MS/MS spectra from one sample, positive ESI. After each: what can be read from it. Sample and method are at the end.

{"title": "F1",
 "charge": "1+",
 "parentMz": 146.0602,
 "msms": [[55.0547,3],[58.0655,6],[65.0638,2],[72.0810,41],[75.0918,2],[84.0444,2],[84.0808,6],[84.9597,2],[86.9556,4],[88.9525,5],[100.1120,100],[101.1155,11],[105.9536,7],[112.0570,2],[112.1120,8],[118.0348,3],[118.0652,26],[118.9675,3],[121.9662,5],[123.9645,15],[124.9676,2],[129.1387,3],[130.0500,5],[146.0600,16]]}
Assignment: Composition C9H8NO+; not identified further. This scan alone may not settle the call. Some main peaks are unassigned, so the spectrum may be mixed. Observed at 176 s.

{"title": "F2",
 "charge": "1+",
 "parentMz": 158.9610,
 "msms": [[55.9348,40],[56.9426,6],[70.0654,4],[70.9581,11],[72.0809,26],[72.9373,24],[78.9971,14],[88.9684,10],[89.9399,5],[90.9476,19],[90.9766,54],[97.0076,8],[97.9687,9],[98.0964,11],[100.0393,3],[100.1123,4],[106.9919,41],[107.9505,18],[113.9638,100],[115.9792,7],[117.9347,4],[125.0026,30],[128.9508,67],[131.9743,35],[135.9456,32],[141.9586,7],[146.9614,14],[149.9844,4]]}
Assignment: Likely inorganic or metal-containing ion. Observed at 176 s.

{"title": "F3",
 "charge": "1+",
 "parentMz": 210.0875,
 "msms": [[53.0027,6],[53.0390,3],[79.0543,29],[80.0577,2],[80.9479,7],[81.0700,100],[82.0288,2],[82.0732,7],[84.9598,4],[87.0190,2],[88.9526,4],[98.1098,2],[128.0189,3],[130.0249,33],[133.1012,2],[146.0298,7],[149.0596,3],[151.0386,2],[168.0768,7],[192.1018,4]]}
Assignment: Candidate ion formulas, none certain: C9H12N3O3+, score 0.63. If C9H12N3O3+: peaks explained: 168.0768 C7H10N3O2+, 130.0249 C3H4N3O3+, 81.0700 C6H9+, 79.0543 C6H7+, 53.0027 C3HO+. Observed at 177 s.

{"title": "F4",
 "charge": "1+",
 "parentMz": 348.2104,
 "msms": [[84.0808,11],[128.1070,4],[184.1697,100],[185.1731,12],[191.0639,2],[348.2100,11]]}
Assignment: Candidate ion formulas, none certain: C19H30N3OS+, score 0.81. Top candidate: [M+H]+ of C19H29N3OS. If C19H30N3OS+: fragment formulas: 184.1697 C11H22NO+, 84.0808 C5H10N+. Observed at 177 s.

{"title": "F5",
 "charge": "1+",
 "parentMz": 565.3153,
 "msms": [[85.0648,10,"C5H9O+"],[119.0856,7,"C9H11+"],[121.0647,10,"C8H9O+"],[126.0220,100,"C2H8NO3S+"],[137.0961,21,"C9H13O+"],[208.0638,23,"C7H14NO4S+"],[209.1326,29],[211.1479,9,"C16H19+"],[223.1483,8],[227.1423,19,"C16H19O+"],[235.1479,8],[237.1635,6],[241.1587,6,"C17H21O+"],[249.1633,6],[259.1475,7],[267.1743,6],[315.2102,30,"C16H31N2O2S+"],[316.2137,10],[333.2208,79,"C16H33N2O3S+"],[334.2243,23],[351.2317,38],[352.2351,11],[458.2352,25],[459.2398,7],[476.2457,37,"C26H38NO5S+"],[477.2497,14],[494.2586,13,"C26H40NO6S+"],[495.2608,6]]}
Assignment: Tentative composition C26H49N2O9S+. Class: Steroids and steroid derivatives. Observed at 181 s.

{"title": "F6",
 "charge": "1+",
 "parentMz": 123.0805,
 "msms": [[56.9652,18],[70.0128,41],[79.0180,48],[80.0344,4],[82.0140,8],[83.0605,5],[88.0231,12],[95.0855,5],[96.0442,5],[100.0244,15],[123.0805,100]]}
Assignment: Likely formula C8H10O ([M+H]+, ion C8H11O+). Observed at 182 s.

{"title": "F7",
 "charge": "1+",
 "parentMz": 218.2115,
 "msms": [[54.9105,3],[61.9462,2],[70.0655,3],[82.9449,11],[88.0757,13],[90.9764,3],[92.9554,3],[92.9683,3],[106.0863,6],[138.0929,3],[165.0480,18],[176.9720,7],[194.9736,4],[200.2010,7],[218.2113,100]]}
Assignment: Composition C12H28NO2+; not identified further. This scan alone may not settle the call. Observed at 184 s.

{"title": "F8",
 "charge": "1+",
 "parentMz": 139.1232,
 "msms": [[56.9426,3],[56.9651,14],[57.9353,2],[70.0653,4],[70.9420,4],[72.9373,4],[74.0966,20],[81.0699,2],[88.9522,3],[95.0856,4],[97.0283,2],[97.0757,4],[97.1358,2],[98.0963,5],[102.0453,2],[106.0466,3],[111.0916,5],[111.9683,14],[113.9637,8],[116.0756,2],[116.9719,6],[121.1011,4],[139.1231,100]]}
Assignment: Tentative composition C8H15N2+. The call may need more than this one scan. Observed at 185 s.

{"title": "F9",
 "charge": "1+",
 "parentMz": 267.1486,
 "msms": [[57.0339,8,"C3H5O+"],[80.9479,6],[133.0761,100,"C8H9N2+"],[134.0791,6],[158.1647,5],[191.0936,5],[194.1157,6],[194.9292,6],[267.1486,91,"C17H19N2O+ precursor"]]}
Assignment: Tentative composition C17H19N2O+. Observed at 188 s.

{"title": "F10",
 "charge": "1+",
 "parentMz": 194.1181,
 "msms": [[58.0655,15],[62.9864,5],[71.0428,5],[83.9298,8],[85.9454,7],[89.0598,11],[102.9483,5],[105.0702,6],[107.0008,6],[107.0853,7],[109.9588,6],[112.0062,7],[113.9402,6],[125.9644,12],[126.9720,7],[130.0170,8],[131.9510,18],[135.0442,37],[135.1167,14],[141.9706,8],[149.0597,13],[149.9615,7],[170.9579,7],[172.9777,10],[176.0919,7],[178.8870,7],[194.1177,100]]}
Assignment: Tentative composition C11H16NO2+. Observed at 189 s.

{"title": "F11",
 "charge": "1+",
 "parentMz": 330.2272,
 "msms": [[53.9842,5],[58.0466,6],[60.0812,18,"C3H10N+"],[63.8984,6],[67.0545,26,"C5H7+"],[83.9747,6],[85.0285,14,"C4H5O2+"],[88.1225,8],[90.9766,8],[109.1012,100,"C8H13+"],[110.1047,8],[113.0600,7,"C6H9O2+"],[123.0803,7,"C8H11O+"],[127.1116,31,"C8H15O+"],[142.1868,6],[144.1021,9,"C7H14NO2+"],[149.0598,15,"C9H9O2+"],[199.1238,9],[286.7910,7],[300.1793,7],[330.2272,78,"C17H32NO5+ precursor"]]}
Assignment: Likely formula C17H31NO5 ([M+H]+, ion C17H32NO5+). Observed at 190 s.

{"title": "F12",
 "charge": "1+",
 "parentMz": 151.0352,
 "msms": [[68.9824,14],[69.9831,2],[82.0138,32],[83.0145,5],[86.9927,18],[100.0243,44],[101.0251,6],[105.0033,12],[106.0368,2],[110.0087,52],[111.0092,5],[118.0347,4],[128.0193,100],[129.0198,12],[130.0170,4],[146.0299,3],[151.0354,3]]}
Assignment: Reads as magnesium adduct ion (MgC5H7N2O2+). Observed at 191 s.

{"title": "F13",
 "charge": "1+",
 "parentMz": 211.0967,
 "msms": [[80.9479,3],[105.0335,50,"C7H5O+ benzoyl"],[106.0369,4],[149.0597,100,"C9H9O2+ (*CCOC(=O)c1ccccc1)"],[150.0630,12]]}
Assignment: Likely 2-(2-Hydroxyethoxy)ethyl benzoate, O=C(OCCOCCO)c1ccccc1 (C11H14O4, [M+H]+). Observed at 191 s.
Structure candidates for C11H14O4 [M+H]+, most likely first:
  2-(2-Hydroxyethoxy)ethyl benzoate, O=C(OCCOCCO)c1ccccc1 0.75
  none of these 0.25

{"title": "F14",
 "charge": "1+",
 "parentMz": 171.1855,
 "msms": [[72.0446,3],[72.0810,7,"C4H10N+"],[86.0965,3],[88.9526,13],[89.0709,3],[100.1120,100,"C6H14N+"],[101.1155,7],[113.1074,6,"C6H13N2+"],[128.1435,6,"C8H18N+"],[130.9667,4],[142.1465,23],[148.9770,5],[171.1856,7,"C10H23N2+ precursor"]]}
Assignment: Likely formula C10H22N2 ([M+H]+, ion C10H23N2+). Observed at 192 s.
Structure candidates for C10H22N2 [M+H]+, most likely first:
  N,N,N',N'-tetraethylethene-1,2-diamine, CCN(C=CN(CC)CC)CC 0.17
  none of these 0.83

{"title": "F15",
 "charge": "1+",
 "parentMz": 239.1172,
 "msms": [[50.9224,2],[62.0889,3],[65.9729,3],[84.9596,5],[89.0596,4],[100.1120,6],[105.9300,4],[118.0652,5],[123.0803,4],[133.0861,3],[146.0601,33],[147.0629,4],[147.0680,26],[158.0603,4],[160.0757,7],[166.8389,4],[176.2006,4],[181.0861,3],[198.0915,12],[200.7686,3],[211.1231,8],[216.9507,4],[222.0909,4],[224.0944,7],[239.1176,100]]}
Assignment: Reads as calcium adduct ion (CaC9H19N4O+). Observed at 193 s.

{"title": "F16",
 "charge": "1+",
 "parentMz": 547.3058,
 "msms": [[93.0699,9,"C7H9+"],[95.0853,17,"C7H11+"],[126.0220,100,"C2H8NO3S+"],[139.0754,14,"C8H11O2+"],[145.1017,12,"C11H13+"],[159.1169,9,"C12H15+"],[199.1490,8,"C15H19+"],[208.0637,10,"C7H14NO4S+"],[215.1425,8,"C15H19O+"],[269.1900,10,"C19H25O+"],[283.2444,7,"C18H35S+"],[287.1998,7,"C19H27O2+"],[295.2414,10,"C22H31+"],[305.2258,9],[306.2296,8],[323.2365,17],[333.2201,17],[335.2364,21],[341.2472,21,"C23H33O2+"],[351.2316,25],[352.2343,8],[369.2421,22],[387.2504,7,"C19H35N2O6+"],[476.2448,16,"C26H38NO5S+"],[478.2625,8],[494.2561,9,"C26H40NO6S+"],[496.2719,10],[512.2664,9,"C26H42NO7S+"]]}
Assignment: Tentative composition C26H47N2O8S+. Observed at 194 s.
Structure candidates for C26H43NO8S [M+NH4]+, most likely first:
  CC(C=CC(=O)NCCS(=O)(=O)O)C1CCC2C3C(O)C(O)C4CC(O)CCC4(C)C3CC(O)C12C 0.11
  CC(C=CC(=O)NCCS(=O)(=O)O)C1CCC2C3C(O)C(O)C4CC(O)C(O)CC4(C)C3CCC12C (in silico) 0.08
  none of these 0.81

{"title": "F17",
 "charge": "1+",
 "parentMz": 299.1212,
 "msms": [[115.0543,5,"C9H7+"],[117.0699,19,"C9H9+"],[135.0807,3],[163.0324,8,"C8H7N2S+"],[164.0402,9],[165.0482,27,"C8H9N2S+"],[281.1105,100,"C17H17N2S+"],[282.1138,18],[283.1060,3],[299.1210,7,"C17H19N2OS+ precursor"]]}
Assignment: [M+H]+ of C17H18N2OS; best candidate, uncertain: Cc1ccc2nc(SCC(C)(O)c3ccccc3)[nH]c2c1. Class: Benzimidazoles. Observed at 196 s.
Structure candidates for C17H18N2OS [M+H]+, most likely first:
  Cc1ccc2nc(SCC(C)(O)c3ccccc3)[nH]c2c1 0.61
  none of these 0.39

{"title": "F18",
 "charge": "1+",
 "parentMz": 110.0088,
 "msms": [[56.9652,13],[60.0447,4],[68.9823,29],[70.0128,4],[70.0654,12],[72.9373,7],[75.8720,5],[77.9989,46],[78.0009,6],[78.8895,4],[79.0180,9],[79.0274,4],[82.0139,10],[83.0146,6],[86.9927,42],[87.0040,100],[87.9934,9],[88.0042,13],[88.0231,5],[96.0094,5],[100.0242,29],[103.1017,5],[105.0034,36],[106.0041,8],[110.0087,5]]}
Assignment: Reads as magnesium adduct ion (MgC3H4NO2+). Observed at 196 s.

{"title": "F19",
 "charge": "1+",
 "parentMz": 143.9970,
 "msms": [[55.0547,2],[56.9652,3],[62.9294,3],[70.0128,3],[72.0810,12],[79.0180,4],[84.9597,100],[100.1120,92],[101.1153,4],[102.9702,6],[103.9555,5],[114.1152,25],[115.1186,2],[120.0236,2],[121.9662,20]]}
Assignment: Likely inorganic or metal-containing ion. This scan alone may not settle the call. Observed at 197 s.

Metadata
Organism or sample type: Mus sp.
Instrument: Q Exactive
Material: small intestine lumen contents
Data set: Mice GI lumen contents
